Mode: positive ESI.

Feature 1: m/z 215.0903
(199.0968 597), (181.0858 600), (167.0701 723) C9H11O3+, (151.0754 428) C9H11O2+, (139.0756 374) C8H11O2+, (125.0977 454)
(109.0648 635) C7H9O+, (107.0855 532) C8H11+, (99.0440 999) C5H7O2+, (97.0284 490) C5H5O2+, (95.0500 508) C6H7O+, (85.0284 800) C4H5O2+
(81.0700 401) C6H9+, (71.0494 398) C4H7O+
Result: Tentative composition C10H15O5+. Elutes at 0.6 min.

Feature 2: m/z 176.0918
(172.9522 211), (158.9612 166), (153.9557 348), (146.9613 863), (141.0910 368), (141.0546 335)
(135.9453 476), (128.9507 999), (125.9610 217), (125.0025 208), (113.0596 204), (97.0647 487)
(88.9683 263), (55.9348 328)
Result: Likely formula C7H10O4 ([M+NH4]+, ion C7H14NO4+). Some main peaks are unassigned, so the spectrum may be mixed. Elutes at 0.7 min.

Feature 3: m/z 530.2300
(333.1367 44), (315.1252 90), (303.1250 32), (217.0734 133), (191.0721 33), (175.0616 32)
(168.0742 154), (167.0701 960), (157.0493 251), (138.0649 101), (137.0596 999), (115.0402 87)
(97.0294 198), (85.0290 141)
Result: By mass alone: 97.0294 C5H5O2+, 85.0290 C4H5O2+. Elutes at 0.7 min.

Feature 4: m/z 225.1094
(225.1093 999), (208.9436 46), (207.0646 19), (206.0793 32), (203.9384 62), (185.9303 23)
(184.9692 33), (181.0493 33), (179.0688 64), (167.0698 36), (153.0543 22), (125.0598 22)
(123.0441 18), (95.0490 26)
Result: Likely formula C10H18O4 ([M+Na]+, ion C10H18NaO4+). Elutes at 0.7 min.

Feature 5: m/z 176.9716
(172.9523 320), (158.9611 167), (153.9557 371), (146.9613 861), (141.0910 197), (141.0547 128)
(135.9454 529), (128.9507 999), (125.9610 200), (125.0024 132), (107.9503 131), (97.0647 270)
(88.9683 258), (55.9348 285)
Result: Likely inorganic or metal-containing ion. Elutes at 0.7 min.

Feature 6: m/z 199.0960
(158.9611 441), (155.0702 360) C8H11O3+, (153.9557 307), (149.0233 374), (146.9613 767), (141.0550 330) C7H9O3+
(140.0468 939), (139.0754 672) C8H11O2+, (135.9454 368), (135.0804 370), (128.9507 999), (123.0440 619) C7H7O2+
(99.0440 416) C5H7O2+, (95.0490 828) C6H7O+
Result: Likely formula C10H14O4 ([M+H]+, ion C10H15O4+). Elutes at 0.7 min.

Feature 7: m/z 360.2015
(360.2021 999) C17H30NO7+ precursor, (261.1186 113), (260.1118 745) C11H18NO6+, (230.1033 406) C10H16NO5+, (220.0844 267), (203.0575 198)
(199.0600 721) C9H11O5+, (181.0496 435) C9H9O4+, (155.0703 807) C8H11O3+, (145.0512 181), (140.0485 618) C10H6N+, (123.0440 377) C7H7O2+
(102.0919 176) C5H12NO+, (85.0291 251) C4H5O2+
Result: Tentative composition C17H30NO7+. A better scan would help confirm this. Elutes at 0.7 min.

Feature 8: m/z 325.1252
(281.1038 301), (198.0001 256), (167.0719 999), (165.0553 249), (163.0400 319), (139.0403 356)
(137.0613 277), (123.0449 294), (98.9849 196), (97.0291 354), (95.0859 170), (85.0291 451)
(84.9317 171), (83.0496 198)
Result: By mass alone: 123.0449 C7H7O2+, 95.0859 C7H11+, 85.0291 C4H5O2+. Elutes at 0.7 min.

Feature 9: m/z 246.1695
(246.1696 556) C12H24NO4+ precursor, (211.0971 166), (195.1017 197), (193.0866 230), (187.0965 999) C9H15O4+, (169.0859 236) C9H13O3+
(151.0752 183) C9H11O2+, (127.0753 139) C7H11O2+, (115.0753 170) C6H11O2+, (109.0649 143) C7H9O+, (99.0439 370) C5H7O2+, (95.0492 157) C6H7O+
(83.0493 146) C5H7O+, (61.0400 467)
Result: Tentative composition C12H24NO4+. A better scan would help confirm this. Elutes at 0.7 min.

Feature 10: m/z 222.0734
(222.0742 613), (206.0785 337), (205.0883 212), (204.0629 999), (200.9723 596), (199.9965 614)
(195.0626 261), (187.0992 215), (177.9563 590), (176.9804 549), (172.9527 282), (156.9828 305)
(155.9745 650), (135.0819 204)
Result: Tentative composition C9H13NNaO4+. Some main peaks are unassigned, so the spectrum may be mixed. Elutes at 0.7 min.

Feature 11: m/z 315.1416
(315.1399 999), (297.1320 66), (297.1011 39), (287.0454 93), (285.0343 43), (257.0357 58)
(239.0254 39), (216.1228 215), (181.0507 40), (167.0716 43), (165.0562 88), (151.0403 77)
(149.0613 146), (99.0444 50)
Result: Neutral losses: H2O to 297.1320. Elutes at 0.7 min.

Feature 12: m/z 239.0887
(239.0884 999) C10H16NaO5+ precursor, (223.0977 28), (221.0818 34), (218.0470 29), (217.9593 80), (194.9434 92)
(181.0496 48), (167.0698 50) C9H11O3+, (155.0724 29), (151.0389 41) C8H7O3+, (133.0856 41) C6H13O3+, (99.0440 52) C5H7O2+
(95.0499 39) C6H7O+, (89.0596 130) C4H9O2+
Result: Likely formula C10H16O5 ([M+Na]+, ion C10H16NaO5+). A better scan would help confirm this. Elutes at 0.7 min.

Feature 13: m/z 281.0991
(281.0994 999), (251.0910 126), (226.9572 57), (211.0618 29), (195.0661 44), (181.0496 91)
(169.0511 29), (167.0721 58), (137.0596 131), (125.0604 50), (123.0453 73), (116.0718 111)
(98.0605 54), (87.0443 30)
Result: By mass alone: 116.0718 C5H10NO2+, 87.0443 C4H7O2+. Elutes at 0.7 min.

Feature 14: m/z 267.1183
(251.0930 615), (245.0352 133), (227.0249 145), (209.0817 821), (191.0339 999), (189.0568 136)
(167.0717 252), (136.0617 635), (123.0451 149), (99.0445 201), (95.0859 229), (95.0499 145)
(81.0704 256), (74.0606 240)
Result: By mass alone: 123.0451 C7H7O2+, 95.0859 C7H11+, 95.0499 C6H7O+, 81.0704 C6H9+, 74.0606 C3H8NO+. Elutes at 0.7 min.

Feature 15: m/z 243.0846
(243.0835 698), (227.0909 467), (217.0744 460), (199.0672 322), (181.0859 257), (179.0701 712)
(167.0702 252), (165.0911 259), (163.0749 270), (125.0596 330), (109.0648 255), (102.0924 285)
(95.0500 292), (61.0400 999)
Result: Neutral losses: CH2O2 + H2O to 179.0701. Elutes at 0.7 min.

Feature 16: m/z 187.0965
(181.9507 170), (169.0859 263) C9H13O3+, (163.9400 260), (153.0307 263), (146.0600 415), (141.0910 999) C8H13O2+
(127.0753 357) C7H11O2+, (123.9454 188), (123.0804 333), (109.0647 357) C7H9O+, (99.0803 452) C6H11O+, (95.0854 194) C7H11+
(81.0699 580) C6H9+, (55.9348 200)
Result: Likely formula C9H14O4 ([M+H]+, ion C9H15O4+). Elutes at 0.8 min.

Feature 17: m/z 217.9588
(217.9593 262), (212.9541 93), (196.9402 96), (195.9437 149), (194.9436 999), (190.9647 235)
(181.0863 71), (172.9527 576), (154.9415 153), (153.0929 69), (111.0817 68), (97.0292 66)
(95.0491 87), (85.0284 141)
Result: Reads as iron adduct ion (FeC8H6N2S+). Elutes at 0.8 min.

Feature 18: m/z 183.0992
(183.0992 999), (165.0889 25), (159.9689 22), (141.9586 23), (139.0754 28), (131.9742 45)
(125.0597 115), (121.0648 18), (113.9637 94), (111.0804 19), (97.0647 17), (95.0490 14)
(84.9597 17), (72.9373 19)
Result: Likely dacarbazine, CN(C)N=Nc1[nH]cnc1C(N)=O or a close isomer (C6H10N6O, [M+H]+). Elutes at 0.8 min.

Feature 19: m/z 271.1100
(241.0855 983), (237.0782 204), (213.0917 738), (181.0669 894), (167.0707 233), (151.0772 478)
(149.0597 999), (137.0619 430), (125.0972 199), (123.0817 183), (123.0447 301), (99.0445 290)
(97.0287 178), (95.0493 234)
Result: No confident match or formula. Elutes at 0.8 min.

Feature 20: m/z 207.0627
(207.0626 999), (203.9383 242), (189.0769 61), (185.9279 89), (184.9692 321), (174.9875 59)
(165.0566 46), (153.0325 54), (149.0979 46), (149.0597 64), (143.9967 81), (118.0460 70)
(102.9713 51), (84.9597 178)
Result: Neutral losses: 3 H2O to 153.0325. Elutes at 0.8 min.

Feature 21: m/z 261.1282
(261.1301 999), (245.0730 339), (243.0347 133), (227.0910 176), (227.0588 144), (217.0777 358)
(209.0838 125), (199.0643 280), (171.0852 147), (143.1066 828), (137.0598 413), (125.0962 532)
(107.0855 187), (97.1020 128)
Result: By mass alone: 107.0855 C8H11+, 97.1020 C7H13+. Elutes at 0.8 min.

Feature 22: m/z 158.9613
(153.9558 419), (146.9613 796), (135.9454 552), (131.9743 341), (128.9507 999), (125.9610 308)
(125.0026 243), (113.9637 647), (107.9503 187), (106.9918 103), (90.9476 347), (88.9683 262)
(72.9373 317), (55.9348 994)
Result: Likely inorganic or metal-containing ion. Elutes at 0.8 min.

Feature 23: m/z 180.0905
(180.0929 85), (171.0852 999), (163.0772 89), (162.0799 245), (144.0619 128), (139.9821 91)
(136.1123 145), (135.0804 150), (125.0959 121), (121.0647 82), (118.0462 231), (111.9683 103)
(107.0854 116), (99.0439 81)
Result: Neutral losses: H2O to 162.0799. By mass alone: 107.0854 C8H11+. Elutes at 0.8 min.

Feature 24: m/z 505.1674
(505.1680 999) C23H30NaO11+ precursor, (348.6710 21), (343.1172 23), (185.0440 69) C8H9O5+, (181.0516 22), (175.0393 123) C10H7O3+
Result: Likely formula C23H30O11 ([M+Na]+, ion C23H30NaO11+). A better scan would help confirm this. Elutes at 0.8 min.
Chance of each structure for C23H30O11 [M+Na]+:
COc1cc(C(CO)C(O)c2ccc(OC3OC(CO)C(O)C(O)C3O)c(OC)c2)ccc1O 0.12
other 0.88

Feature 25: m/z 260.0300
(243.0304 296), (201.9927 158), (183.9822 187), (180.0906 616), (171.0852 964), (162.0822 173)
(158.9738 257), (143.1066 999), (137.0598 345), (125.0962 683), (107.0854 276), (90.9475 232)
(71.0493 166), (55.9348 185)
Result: By mass alone: 107.0854 C8H11+. Elutes at 0.8 min.

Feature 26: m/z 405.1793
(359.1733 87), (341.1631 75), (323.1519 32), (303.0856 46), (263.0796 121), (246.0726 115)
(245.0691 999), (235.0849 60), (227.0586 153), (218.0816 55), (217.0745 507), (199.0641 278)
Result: Candidate ion formulas, none certain: C16H29N4O6S+ 0.11. Elutes at 0.8 min.

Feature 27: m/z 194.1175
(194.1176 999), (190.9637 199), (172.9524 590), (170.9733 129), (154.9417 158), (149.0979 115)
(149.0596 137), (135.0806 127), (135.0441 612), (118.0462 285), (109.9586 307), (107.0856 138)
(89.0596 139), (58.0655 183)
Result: Likely formula C11H15NO2 ([M+H]+, ion C11H16NO2+). Elutes at 0.8 min.

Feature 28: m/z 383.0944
(383.0941 999) C15H20NaO10+ precursor, (225.1137 101) C12H17O4+, (221.0452 105) C11H9O5+, (217.0714 195) C9H13O6+, (185.0447 203) C8H9O5+, (183.0997 177) C8H16NaO3+
(157.0493 768) C7H9O4+, (127.0401 82) C6H7O3+, (125.0974 85), (115.0388 213) C5H7O3+, (97.0284 446) C5H5O2+, (85.0283 152) C4H5O2+
(73.0292 100) C3H5O2+, (69.0341 42) C4H5O+
Result: Likely formula C15H20O10 ([M+Na]+, ion C15H20NaO10+). Elutes at 0.8 min.

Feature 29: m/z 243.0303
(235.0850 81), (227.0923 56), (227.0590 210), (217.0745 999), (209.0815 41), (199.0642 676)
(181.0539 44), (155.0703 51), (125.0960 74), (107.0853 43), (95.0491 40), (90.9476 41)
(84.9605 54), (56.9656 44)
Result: Reads as iron adduct ion (FeC7H13N3O3+). Elutes at 0.9 min.

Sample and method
Sample origin: Homo sapiens
MS platform: Q Exactive
Preparation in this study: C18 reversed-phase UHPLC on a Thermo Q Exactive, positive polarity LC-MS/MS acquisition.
Material: feces
Method: C18 RP-UHPLC, positive mode, Q Exactive
Dataset: ONR HumanStudy
Repository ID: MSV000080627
